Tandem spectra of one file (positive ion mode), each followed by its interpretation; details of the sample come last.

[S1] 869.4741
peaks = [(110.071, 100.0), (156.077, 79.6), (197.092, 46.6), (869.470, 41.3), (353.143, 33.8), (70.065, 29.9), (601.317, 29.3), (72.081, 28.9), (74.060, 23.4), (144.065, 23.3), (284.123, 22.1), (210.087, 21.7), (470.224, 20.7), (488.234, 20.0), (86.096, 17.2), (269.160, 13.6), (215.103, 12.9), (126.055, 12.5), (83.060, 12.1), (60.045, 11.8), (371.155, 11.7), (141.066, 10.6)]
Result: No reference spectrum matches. No formula scored well. Fragments with one fitting formula: 156.077 C6H10N3O2+, 144.065 C6H10NO3+, 141.066 C6H9N2O2+, 126.055 C6H8NO2+, 110.071 C5H8N3+, 86.096 C5H12N+, 83.060 C4H7N2+, 74.060 C3H8NO+, 72.081 C4H10N+, 70.065 C4H8N+, 60.045 C2H6NO+. Possible markers: 110.071 (histidine immonium), 86.096 (leucine or isoleucine immonium), 70.065 (proline immonium). Retention time: 4.2 min.

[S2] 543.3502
peaks = [(86.096, 100.0, "C5H12N+"), (543.350, 60.0, "C25H47N6O7+ (precursor)"), (84.081, 14.5, "C5H10N+"), (284.160, 12.7, "C13H22N3O4+"), (114.055, 11.5, "C5H8NO2+"), (147.113, 10.0, "C6H15N2O2+"), (129.102, 9.8, "C6H13N2O+"), (130.086, 7.6, "C6H12NO2+"), (70.065, 6.7, "C4H8N+"), (260.196, 6.6, "C12H26N3O3+"), (143.118, 6.1, "C7H15N2O+"), (256.166, 5.6, "C12H22N3O3+"), (171.076, 4.7, "C7H11N2O3+"), (86.060, 3.1), (397.243, 2.7), (124.158, 1.4), (70.068, 1.3), (93.968, 1.3), (65.986, 1.2)]
Result: Tentative composition C25H47N6O7+. Retention time: 4.2 min.

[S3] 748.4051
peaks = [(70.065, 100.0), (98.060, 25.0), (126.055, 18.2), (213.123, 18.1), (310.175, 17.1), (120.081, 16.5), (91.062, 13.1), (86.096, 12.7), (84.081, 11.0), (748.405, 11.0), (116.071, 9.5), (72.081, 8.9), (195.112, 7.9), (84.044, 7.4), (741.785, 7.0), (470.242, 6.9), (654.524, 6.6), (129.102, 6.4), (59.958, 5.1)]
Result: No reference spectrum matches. No formula scored well. Fragments with one fitting formula: 129.102 C6H13N2O+, 126.055 C6H8NO2+, 120.081 C8H10N+, 116.071 C5H10NO2+, 98.060 C5H8NO+, 86.096 C5H12N+, 84.081 C5H10N+, 84.044 C4H6NO+, 72.081 C4H10N+, 70.065 C4H8N+. Possible markers: 120.081 (phenylalanine immonium), 70.065 (proline immonium). Retention time: 4.3 min.

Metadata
Species: Mus musculus
MS platform: Q Exactive
Material: kidney
Extract: 70% methanol
Genotype: wild type
Project: BAAT knockout mouse metabolome
